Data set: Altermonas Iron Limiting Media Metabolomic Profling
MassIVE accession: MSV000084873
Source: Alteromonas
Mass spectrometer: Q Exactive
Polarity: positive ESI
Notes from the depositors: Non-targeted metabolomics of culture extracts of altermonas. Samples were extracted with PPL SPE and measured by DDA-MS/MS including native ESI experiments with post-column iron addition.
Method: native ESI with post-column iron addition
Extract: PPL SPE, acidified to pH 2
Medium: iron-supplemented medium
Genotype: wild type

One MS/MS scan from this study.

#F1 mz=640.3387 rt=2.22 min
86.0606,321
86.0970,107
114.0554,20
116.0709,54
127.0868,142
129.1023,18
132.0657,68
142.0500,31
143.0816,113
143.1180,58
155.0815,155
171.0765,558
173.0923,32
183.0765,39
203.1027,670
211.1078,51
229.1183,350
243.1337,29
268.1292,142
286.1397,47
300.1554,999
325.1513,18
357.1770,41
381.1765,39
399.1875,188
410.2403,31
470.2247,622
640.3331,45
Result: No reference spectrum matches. No confident formula. Small ions: 171.0765 C7H11N2O3+, 155.0815 C7H11N2O2+, 143.1180 C7H15N2O+, 143.0816 C6H11N2O2+, 132.0657 C5H10NO3+, 127.0868 C6H11N2O+, 116.0709 C5H10NO2+, 86.0970 C5H12N+, 86.0606 C4H8NO+.
